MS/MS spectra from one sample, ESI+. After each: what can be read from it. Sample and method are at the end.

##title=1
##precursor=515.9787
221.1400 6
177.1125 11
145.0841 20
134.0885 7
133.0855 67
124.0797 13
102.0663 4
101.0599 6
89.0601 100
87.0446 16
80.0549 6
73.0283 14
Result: Fragments with one fitting formula: 101.0599 C5H9O2+, 89.0601 C4H9O2+, 87.0446 C4H7O2+, 73.0283 C3H5O2+. Retention 4.3 min.

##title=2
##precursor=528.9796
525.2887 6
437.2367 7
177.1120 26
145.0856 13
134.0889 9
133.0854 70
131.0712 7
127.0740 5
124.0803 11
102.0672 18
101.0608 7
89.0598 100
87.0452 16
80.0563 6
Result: Fragments with one fitting formula: 145.0856 C7H13O3+, 89.0598 C4H9O2+. Retention 4.4 min.

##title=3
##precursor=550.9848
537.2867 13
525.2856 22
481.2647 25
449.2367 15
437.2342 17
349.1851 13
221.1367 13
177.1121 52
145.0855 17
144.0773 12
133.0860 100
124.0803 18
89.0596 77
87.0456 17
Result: Fragments with one fitting formula: 133.0860 C6H13O3+, 89.0596 C4H9O2+. Retention 4.4 min.

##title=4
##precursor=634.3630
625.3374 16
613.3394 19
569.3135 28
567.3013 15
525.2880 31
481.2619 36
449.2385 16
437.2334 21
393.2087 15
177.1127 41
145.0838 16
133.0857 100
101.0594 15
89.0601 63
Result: Fragments with one fitting formula: 133.0857 C6H13O3+, 101.0594 C5H9O2+, 89.0601 C4H9O2+. Retention 4.4 min.

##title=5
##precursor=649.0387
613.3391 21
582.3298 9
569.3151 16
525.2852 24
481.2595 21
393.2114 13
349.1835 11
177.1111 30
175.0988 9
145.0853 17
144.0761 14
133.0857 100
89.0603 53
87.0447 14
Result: Fragments with one fitting formula: 133.0857 C6H13O3+, 89.0603 C4H9O2+, 87.0447 C4H7O2+. Retention 4.4 min.

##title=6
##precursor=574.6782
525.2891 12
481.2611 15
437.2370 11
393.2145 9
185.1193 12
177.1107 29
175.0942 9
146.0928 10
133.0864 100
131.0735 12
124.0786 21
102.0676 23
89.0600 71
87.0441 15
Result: Fragments with one fitting formula: 146.0928 C5H12N3O2+, 133.0864 C6H13O3+, 89.0600 C4H9O2+, 87.0441 C4H7O2+. Retention 4.4 min.

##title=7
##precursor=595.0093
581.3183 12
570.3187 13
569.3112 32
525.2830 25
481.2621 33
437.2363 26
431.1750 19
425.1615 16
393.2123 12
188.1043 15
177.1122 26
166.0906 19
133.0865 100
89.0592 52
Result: Fragments with one fitting formula: 133.0865 C6H13O3+, 89.0592 C4H9O2+. Retention 4.4 min.

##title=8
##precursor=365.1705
365.1685 12 precursor
299.0565 7
281.0446 5
249.0838 9
236.0740 7
235.0708 100 C7H17NaO5P+
172.1050 5
171.0987 46 C7H16NaO3+
153.0888 7 C7H14NaO2+
104.9720 12 H3NaO3P+
Result: Ion C14H31NaO7P+, likely [M+Na]+ of C14H31O7P; structure open. Class: Organooxygen compounds. Retention 4.4 min.

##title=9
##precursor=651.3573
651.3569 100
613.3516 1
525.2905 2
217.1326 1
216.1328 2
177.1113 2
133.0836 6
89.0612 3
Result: The ion is C29H56NaO14+. Another ion of the same compound would help confirm this. Retention 4.5 min.

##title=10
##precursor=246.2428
246.2423 100 precursor
244.2043 3
229.2327 4
228.2313 13 C14H30NO+
215.0834 1
202.2182 1
184.2032 1
148.0399 2
121.9917 1
106.0854 9
102.0913 3
88.0759 7
70.0657 4
Result: The ion is C14H32NO2+. A better scan would help confirm this. Retention 4.6 min.

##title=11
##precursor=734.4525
717.4150 5
699.4256 6
347.2026 12
305.1828 5
304.1837 5
303.1819 26 C18H25NO3+•
285.1667 5
259.1531 29
216.1306 14
215.1278 100 C11H19O4+
177.1094 6
133.0864 16 C6H13O3+
89.0592 6 C4H9O2+
Result: Ion formula probably C33H68NO16+. Retention 4.6 min.

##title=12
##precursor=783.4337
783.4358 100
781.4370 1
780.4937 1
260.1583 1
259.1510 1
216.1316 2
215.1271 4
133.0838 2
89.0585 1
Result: The ion is C35H68NaO17+. Another ion of the same compound would help confirm this. Retention 4.6 min.

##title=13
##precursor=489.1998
489.1994 100 precursor
486.6931 1
486.1929 1
389.0395 1
388.0352 2
370.0257 2
352.0144 1
319.2027 1
302.1738 1 C16H25NNaO3+
171.0052 2
166.0498 2 C8H8NO3+
149.0234 10 C8H5O3+
137.1318 4 C10H17+
95.0861 1 C7H11+
Result: Ion C26H30N2NaO6+, likely [M+Na]+ of C26H30N2O6; structure open. Another ion of the same compound would help confirm this. Retention 4.8 min.

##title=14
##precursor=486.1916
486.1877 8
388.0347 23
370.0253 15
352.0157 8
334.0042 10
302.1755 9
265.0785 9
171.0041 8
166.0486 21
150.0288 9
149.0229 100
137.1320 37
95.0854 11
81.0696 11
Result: Fragments with one fitting formula: 137.1320 C10H17+, 95.0854 C7H11+, 81.0696 C6H9+. Retention 4.8 min.

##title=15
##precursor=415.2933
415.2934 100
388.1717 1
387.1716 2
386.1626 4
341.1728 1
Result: The ion is C23H40N2NaO3+. Another ion of the same compound would help confirm this. Retention 5.2 min.

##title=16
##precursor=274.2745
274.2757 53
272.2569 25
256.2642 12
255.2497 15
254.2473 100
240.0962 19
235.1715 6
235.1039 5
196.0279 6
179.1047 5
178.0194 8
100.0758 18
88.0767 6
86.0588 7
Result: The ion is C16H36NO2+. A better scan would help confirm this. Retention 5.4 min.

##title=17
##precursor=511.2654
511.2686 17 precursor
382.1671 11
381.1636 39
287.0604 12
265.0809 13 C8H19NaO6P+
252.0723 4
251.0656 100 C7H17NaO6P+
171.0996 27 C7H16NaO3+
160.9968 5 C3H7NaO4P+
120.9651 13
Result: Ion formula probably C21H45NaO10P+. Retention 5.4 min.
Structure candidates for C21H45O10P [M+Na]+, most likely first: tris[3-(3-methoxypropoxy)propyl] phosphate, COCCCOCCCOP(=O)(OCCCOCCCOC)OCCCOCCCOC, p=0.08; tris[2-(2-propoxyethoxy)ethyl] phosphate, CCCOCCOCCOP(=O)(OCCOCCOCCC)OCCOCCOCCC, p=0.06; COCC(C)OCC(C)OP(=O)(OC(C)COC(C)COC)OC(C)COC(C)COC (in silico), p=0.03; not listed, p=0.83

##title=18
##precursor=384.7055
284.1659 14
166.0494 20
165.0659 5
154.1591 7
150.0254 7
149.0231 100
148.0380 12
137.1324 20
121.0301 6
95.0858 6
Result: Fragments with one fitting formula: 154.1591 C10H20N+, 137.1324 C10H17+, 95.0858 C7H11+. Retention 5.7 min.

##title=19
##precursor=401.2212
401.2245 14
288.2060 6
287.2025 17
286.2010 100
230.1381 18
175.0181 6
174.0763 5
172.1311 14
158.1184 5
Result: The ion is C24H30N2NaO2+. Another ion of the same compound would help confirm this. Retention 5.7 min.

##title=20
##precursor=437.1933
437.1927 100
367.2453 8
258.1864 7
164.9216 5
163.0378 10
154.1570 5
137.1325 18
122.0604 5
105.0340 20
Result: Ion formula probably C24H30NaO6+. A better scan would help confirm this. Retention 5.8 min.

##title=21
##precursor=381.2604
381.2612 100 precursor
173.0776 12 C6H14NaO4+
172.0663 3
171.0626 42 C6H12NaO4+
Result: Ion formula probably C20H38NaO5+. Retention 5.8 min.

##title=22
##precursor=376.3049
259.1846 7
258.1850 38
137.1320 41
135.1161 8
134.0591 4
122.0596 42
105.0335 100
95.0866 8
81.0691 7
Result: Fragments with one fitting formula: 137.1320 C10H17+. Formula candidates: C20H42NO5+, score 0.30. Retention 5.9 min.

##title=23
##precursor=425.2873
425.2874 100 precursor
217.1051 7 C8H18NaO5+
216.0922 5
215.0889 56 C8H16NaO5+
173.0777 3 C6H14NaO4+
171.0623 5 C6H12NaO4+
Result: Ion C22H42NaO6+, likely [M+Na]+ of C22H42O6; structure open. Retention 5.9 min.

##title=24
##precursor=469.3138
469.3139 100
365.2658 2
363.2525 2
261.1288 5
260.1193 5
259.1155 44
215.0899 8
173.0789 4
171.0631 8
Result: Formula candidates: C24H46NaO7+, score 0.50. Top candidate: [M+Na]+ of C24H46O7. Under C24H46NaO7+: fragments: 365.2658 C20H38NaO4+, 363.2525 C22H35O4+, 259.1155 C10H20NaO6+, 215.0899 C8H16NaO5+, 173.0789 C6H14NaO4+, 171.0631 C6H12NaO4+. Retention 5.9 min.

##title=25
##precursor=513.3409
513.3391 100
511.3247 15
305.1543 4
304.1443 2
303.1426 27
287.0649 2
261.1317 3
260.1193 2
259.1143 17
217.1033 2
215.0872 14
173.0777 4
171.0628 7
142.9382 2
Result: Ion formula probably C26H50NaO8+. Retention 6.0 min.

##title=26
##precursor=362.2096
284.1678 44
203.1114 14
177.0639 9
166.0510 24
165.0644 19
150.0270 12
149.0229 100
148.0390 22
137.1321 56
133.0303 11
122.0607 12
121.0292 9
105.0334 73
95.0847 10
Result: Fragments with one fitting formula: 137.1321 C10H17+, 122.0607 C7H8NO+. Formula candidates: C17H33NO5P+, score 0.35. Retention 6.0 min.

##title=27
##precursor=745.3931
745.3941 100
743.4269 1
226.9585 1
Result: Ion formula probably C43H54N4NaO6+. Another ion of the same compound would help confirm this. Retention 6.0 min.

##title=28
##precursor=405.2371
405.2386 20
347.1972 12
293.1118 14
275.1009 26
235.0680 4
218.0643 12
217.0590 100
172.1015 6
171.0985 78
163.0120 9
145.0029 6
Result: Ion C18H39NaO6P+, likely [M+Na]+ of C18H39O6P; structure open. Retention 6.1 min.

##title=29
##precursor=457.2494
457.2490 100 precursor
429.2229 1
428.2091 1
427.2069 1
415.1965 1
414.1911 5
413.1866 12 C26H25N2O3+
261.1310 1
Result: The ion is C29H33N2O3+. A better scan would help confirm this. Retention 6.1 min.

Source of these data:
Source given for the study: Marine Sediment
MS platform: impact
Run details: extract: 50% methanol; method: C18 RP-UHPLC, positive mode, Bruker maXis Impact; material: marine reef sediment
Project: SEED Sediment Samples Dec 2018
Tags: Marine Sediment, Reef, Soil
